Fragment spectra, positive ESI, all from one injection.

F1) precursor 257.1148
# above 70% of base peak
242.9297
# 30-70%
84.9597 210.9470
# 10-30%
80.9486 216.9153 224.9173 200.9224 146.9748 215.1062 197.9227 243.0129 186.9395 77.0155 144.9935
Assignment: Reads as inorganic or metal-containing ion. The spectrum may be mixed. tR 12.4 min. Energy setting: 32.

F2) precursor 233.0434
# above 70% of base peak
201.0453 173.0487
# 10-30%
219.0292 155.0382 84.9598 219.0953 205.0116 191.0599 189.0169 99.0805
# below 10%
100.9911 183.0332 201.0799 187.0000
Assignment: No confident match or formula. The spectrum may be mixed. tR 12.4 min. Energy setting: 32.

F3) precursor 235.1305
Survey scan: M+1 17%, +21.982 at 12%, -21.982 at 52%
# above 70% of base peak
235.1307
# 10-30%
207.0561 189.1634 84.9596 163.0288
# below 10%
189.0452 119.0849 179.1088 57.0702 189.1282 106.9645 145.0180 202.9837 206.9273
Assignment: Composition C12H20NaO3+; not identified further. This ion alone may not settle the call. tR 12.4 min. Energy setting: 32.

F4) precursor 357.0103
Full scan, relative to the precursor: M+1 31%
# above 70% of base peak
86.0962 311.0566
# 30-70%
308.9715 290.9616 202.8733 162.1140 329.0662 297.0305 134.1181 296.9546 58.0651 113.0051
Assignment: Reads as inorganic or metal-containing ion. This scan alone may not settle the call. tR 12.4 min. Energy setting: 32.

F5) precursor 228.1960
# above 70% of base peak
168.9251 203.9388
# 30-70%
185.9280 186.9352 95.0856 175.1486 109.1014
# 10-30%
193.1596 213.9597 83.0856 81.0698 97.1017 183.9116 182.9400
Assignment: Composition C13H26NO2+; not identified further. Much of the strong signal is not assigned to this ion. The spectrum may be mixed. tR 12.3 min. Energy setting: 32.

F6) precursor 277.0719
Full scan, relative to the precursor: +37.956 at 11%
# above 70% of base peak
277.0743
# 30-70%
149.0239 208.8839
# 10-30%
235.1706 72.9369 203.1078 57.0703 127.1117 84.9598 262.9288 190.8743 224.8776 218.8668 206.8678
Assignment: Reads as inorganic or metal-containing ion. This scan alone may not settle the call. tR 12.4 min. Energy setting: 32.

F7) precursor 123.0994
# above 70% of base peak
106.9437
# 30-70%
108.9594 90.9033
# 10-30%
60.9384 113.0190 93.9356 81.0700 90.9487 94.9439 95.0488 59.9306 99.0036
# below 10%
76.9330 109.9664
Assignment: Unassigned. The spectrum may be mixed. tR 12.4 min. Energy setting: 32.

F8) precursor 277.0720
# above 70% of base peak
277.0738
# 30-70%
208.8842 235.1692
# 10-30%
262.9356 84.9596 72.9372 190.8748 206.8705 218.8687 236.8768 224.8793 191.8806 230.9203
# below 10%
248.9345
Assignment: Reads as inorganic or metal-containing ion. The spectrum may be mixed. tR 12.3 min. Energy setting: 32.

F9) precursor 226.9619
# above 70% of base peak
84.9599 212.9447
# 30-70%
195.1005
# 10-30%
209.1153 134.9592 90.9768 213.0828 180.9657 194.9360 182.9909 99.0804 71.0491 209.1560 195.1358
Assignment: No annotation. The spectrum may be mixed. tR 12.4 min. Energy setting: 32.

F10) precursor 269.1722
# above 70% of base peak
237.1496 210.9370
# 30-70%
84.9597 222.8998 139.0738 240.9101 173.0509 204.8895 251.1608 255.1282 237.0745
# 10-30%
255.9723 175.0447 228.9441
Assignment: Tentative composition C13H26NaO4+. May be an in-source fragment. Much of the strong signal is not assigned to this ion. The spectrum may be mixed. tR 12.4 min. Energy setting: 32.

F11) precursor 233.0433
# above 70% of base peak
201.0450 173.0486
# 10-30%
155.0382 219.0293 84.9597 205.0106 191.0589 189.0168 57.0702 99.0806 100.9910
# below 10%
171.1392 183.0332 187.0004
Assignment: Unassigned. The spectrum may be mixed. tR 12.3 min. Energy setting: 32.

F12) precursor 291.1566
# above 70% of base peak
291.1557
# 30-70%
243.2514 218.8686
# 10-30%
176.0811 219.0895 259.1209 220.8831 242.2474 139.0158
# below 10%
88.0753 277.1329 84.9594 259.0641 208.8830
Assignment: Tentative composition C15H24NaO4+. This scan alone may not settle the call. The spectrum may be mixed. tR 12.4 min. Energy setting: 32.

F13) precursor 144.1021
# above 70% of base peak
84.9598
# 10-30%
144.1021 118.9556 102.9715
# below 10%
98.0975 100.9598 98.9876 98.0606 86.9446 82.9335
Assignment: Tentative composition C7H14NO2+. The call may need more than this one scan. Much of the strong signal is not assigned to this ion. The spectrum may be mixed. tR 12.3 min. Energy setting: 32.

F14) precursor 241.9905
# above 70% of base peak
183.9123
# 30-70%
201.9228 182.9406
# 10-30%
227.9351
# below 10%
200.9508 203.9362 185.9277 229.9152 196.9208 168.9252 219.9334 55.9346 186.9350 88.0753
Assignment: Reads as inorganic or metal-containing ion. The spectrum may be mixed. tR 12.4 min. Energy setting: 32.

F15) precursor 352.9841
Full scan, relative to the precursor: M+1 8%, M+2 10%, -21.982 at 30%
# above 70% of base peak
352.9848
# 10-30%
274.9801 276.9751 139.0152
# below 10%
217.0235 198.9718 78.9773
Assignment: Reads as inorganic or metal-containing ion. tR 12.4 min. Energy setting: 32.

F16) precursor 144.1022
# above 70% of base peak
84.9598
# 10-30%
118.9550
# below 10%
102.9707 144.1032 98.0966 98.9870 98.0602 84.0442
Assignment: Tentative composition C7H14NO2+. The call may need more than this one scan. Much of the strong signal is not assigned to this ion. The spectrum may be mixed. tR 12.4 min. Energy setting: 32.

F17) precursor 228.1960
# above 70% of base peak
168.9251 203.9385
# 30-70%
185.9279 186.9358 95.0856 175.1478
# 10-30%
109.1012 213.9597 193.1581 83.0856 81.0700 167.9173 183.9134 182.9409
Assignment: Tentative composition C13H26NO2+. The call may need more than this one scan. Much of the strong signal is not assigned to this ion. The spectrum may be mixed. tR 12.4 min. Energy setting: 32.

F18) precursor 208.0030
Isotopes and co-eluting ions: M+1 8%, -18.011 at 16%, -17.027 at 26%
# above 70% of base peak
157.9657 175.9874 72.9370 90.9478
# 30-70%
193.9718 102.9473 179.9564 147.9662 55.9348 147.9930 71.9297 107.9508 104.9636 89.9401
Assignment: Reads as inorganic or metal-containing ion. tR 12.3 min. Energy setting: 32.

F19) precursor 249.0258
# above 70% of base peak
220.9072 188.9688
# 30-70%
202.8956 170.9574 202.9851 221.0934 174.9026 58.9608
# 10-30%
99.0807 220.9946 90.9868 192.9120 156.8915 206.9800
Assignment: Reads as inorganic or metal-containing ion. The spectrum may be mixed. tR 12.4 min. Energy setting: 32.

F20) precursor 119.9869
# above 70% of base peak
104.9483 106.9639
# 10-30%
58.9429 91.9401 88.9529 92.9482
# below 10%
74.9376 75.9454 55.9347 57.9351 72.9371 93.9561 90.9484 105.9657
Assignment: Reads as inorganic or metal-containing ion. The spectrum may be mixed. tR 12.4 min. Energy setting: 32.

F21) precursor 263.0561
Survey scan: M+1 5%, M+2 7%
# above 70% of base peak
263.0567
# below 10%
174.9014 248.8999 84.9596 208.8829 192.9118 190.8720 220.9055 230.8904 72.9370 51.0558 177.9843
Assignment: Reads as inorganic or metal-containing ion. tR 12.3 min. Energy setting: 32.

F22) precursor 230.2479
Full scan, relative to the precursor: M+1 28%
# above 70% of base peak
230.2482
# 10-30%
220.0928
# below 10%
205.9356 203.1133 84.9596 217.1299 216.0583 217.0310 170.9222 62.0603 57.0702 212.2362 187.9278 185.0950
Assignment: Tentative composition C14H32NO+. tR 12.4 min. Energy setting: 32.

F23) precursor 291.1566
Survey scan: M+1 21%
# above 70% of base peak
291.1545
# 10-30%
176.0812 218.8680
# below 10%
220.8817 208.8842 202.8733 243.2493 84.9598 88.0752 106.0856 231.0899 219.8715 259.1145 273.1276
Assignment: Reads as inorganic or metal-containing ion. tR 12.3 min. Energy setting: 32.

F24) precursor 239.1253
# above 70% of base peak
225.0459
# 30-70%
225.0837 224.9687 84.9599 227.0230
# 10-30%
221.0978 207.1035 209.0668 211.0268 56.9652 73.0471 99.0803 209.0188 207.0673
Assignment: Reads as siloxane background ion. The spectrum may be mixed. tR 12.3 min. Energy setting: 32.

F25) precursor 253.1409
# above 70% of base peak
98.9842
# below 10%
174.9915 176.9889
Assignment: Ranked ion formulas (unconfirmed): C12H22NaO4+ 0.08. The spectrum may be mixed. tR 12.4 min. Energy setting: 32.

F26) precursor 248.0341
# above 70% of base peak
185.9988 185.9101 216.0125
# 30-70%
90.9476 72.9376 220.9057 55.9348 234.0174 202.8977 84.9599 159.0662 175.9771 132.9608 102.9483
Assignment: Reads as inorganic or metal-containing ion. The spectrum may be mixed. tR 12.3 min. Energy setting: 32.

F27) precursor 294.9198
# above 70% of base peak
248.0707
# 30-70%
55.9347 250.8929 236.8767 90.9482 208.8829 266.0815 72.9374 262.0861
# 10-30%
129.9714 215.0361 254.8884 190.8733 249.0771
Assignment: Reads as inorganic or metal-containing ion. The spectrum may be mixed. tR 12.3 min. Energy setting: 32.

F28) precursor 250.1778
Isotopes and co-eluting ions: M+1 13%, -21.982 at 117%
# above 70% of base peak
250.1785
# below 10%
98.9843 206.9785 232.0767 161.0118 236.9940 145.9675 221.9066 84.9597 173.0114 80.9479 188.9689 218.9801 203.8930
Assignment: Composition C13H25NNaO2+; not identified further. This ion alone may not settle the call. tR 12.3 min. Energy setting: 32.

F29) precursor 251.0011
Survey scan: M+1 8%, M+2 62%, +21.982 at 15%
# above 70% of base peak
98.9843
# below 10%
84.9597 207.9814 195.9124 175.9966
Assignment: Reads as inorganic or metal-containing ion. tR 12.4 min. Energy setting: 32.

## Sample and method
Organism or sample type: Homo sapiens
MS platform: Thermo Q Exactive HF-X Orbitrap
Preparation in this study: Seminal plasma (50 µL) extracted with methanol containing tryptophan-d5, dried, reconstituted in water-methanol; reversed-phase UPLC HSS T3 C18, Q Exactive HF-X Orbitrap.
Material: NIST SRM 1950 blood plasma
Run type: standard
This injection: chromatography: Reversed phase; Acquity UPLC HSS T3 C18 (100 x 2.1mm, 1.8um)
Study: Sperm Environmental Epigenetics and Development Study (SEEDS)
